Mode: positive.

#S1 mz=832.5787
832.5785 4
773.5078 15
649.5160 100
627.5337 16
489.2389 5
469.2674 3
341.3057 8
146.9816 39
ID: A weak lead: PC 38:4, C46H84NO8P, [M+Na]+. Estimated probability 0.50. RT 1228 s.
Peak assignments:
832.5785 C46H84NNaO8P+ (precursor)
773.5078 C43H75NaO8P+
489.2389 C25H39NaO6P+
341.3057 C21H41O3+
146.9816 C2H5NaO4P+

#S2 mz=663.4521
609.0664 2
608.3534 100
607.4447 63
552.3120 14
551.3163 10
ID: The ion is C42H64O4P+. This scan alone may not settle the call. Much of the strong signal is not assigned to this ion. RT 1259 s.

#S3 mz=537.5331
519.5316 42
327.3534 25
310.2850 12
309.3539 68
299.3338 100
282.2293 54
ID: The ion is C34H69N2O2+. This scan alone may not settle the call. Much of the strong signal is not assigned to this ion. RT 1273 s.

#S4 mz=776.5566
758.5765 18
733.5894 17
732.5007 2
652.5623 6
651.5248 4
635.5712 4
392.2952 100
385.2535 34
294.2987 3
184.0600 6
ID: Best ion formula, uncertain: C45H79NO7P+. Class: Glycerophospholipids. Estimated probability 0.81. RT 1288 s.
Peak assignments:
392.2952 C27H38NO+
385.2535 C28H33O+
184.0600 C8H10NO4+

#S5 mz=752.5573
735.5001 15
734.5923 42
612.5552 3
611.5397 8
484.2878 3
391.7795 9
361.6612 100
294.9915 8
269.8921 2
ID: Best ion formula, uncertain: C43H79NO7P+. Much of the strong signal is not assigned to this ion. RT 1299 s.

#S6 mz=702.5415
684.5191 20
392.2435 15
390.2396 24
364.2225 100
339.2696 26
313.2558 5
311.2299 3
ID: Best ion formula, uncertain: C39H77NO7P+. This scan alone may not settle the call. RT 1300 s.

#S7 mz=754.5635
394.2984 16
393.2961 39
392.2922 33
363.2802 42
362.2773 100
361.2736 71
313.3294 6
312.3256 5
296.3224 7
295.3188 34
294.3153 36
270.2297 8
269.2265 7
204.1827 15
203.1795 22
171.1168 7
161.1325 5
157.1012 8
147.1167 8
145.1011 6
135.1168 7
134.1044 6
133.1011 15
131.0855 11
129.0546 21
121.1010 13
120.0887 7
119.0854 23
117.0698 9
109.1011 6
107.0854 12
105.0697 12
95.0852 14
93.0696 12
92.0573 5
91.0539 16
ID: Fragments with one fitting formula: 171.1168 C13H15+, 161.1325 C12H17+, 157.1012 C12H13+, 147.1167 C11H15+, 145.1011 C11H13+, 135.1168 C10H15+, 133.1011 C10H13+, 131.0855 C10H11+, 129.0546 C6H9O3+, 121.1010 C9H13+, 119.0854 C9H11+, 117.0698 C9H9+, 109.1011 C8H13+, 107.0854 C8H11+, 105.0697 C8H9+, 95.0852 C7H11+, 93.0696 C7H9+, 91.0539 C7H7+. Possible markers: 91.0539 (benzyl or tropylium). RT 1302 s.

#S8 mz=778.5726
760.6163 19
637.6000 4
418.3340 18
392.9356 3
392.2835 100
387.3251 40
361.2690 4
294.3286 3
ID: The ion is C45H81NO7P+. Class: Glycerophospholipids. This scan alone may not settle the call. Estimated probability 0.91. RT 1307 s.
Peak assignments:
387.3251 C26H43O2+

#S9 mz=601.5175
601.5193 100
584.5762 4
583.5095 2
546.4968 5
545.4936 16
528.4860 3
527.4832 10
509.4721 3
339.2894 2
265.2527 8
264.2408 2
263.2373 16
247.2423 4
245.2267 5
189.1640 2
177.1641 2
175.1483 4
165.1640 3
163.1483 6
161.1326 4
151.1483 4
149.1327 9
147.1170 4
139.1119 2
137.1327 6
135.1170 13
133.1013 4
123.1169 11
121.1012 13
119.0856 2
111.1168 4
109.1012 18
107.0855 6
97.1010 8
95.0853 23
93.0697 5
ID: Best ion formula, uncertain: C39H69O4+. Estimated probability 0.85. RT 1338 s.
Peak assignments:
601.5193 C39H69O4+ (precursor)
583.5095 C39H67O3+
545.4936 C36H65O3+
527.4832 C36H63O2+
509.4721 C36H61O+
339.2894 C21H39O3+
265.2527 C18H33O+
263.2373 C18H31O+
247.2423 C18H31+
245.2267 C18H29+
189.1640 C14H21+
177.1641 C13H21+
175.1483 C13H19+
165.1640 C12H21+
163.1483 C12H19+
161.1326 C12H17+
151.1483 C11H19+
149.1327 C11H17+
147.1170 C11H15+
139.1119 C9H15O+
137.1327 C10H17+
135.1170 C10H15+
133.1013 C10H13+
123.1169 C9H15+
121.1012 C9H13+
119.0856 C9H11+
111.1168 C8H15+
109.1012 C8H13+
107.0855 C8H11+
97.1010 C7H13+
95.0853 C7H11+
93.0697 C7H9+

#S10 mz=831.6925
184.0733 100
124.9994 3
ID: Best ion formula, uncertain: C47H96N2O7P+. Estimated probability 0.60. RT 1343 s.
Peak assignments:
184.0733 C5H15NO4P+

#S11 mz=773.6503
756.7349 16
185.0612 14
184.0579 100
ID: Best ion formula, uncertain: C44H90N2O6P+. This scan alone may not settle the call. Much of the strong signal is not assigned to this ion. RT 1356 s.

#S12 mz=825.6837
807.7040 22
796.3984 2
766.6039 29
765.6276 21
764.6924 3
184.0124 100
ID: Likely the lipid SM 43:3;O2 (C48H93N2O6P, [M+H]+). This scan alone may not settle the call. Estimated probability 0.83. RT 1358 s.
Peak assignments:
765.6276 C45H86N2O5P+

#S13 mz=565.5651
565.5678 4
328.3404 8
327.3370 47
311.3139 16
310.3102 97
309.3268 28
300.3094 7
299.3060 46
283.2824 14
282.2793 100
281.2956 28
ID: Likely N-[2-(hexadecanoylamino)ethyl]octadecanamide, CCCCCCCCCCCCCCCCCC(=O)NCCNC(=O)CCCCCCCCCCCCCCC or a close isomer (C36H72N2O2, [M+H]+). Class: Fatty Acyls. Estimated probability 0.73. RT 1358 s.
Peak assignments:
565.5678 C36H73N2O2+ (precursor)
327.3370 C20H43N2O+
310.3102 C20H40NO+
309.3268 C20H41N2+
299.3060 C18H39N2O+
282.2793 C18H36NO+
281.2956 C18H37N2+
Chance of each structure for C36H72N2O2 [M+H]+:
0.73 N-[2-(hexadecanoylamino)ethyl]octadecanamide, CCCCCCCCCCCCCCCCCC(=O)NCCNC(=O)CCCCCCCCCCCCCCC
0.27 none of these

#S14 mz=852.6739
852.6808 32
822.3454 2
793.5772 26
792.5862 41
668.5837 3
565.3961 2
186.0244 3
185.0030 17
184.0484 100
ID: Best ion formula, uncertain: C50H93NO7P+. What was isolated is the M+2 isotope of that ion. RT 1366 s.

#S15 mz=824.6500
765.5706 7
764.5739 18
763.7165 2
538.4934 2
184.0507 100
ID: Best ion formula, uncertain: C48H91NO7P+. This scan alone may not settle the call. RT 1368 s.

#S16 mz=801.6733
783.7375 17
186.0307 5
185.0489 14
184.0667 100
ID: Best ion formula, uncertain: C46H92N2O6P+. What was isolated is the M+2 isotope of that ion. RT 1369 s.

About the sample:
Organism: Homo sapiens
Method: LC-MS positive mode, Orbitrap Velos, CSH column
Material: plasma
Extract: modified Folch chloroform/methanol
Study: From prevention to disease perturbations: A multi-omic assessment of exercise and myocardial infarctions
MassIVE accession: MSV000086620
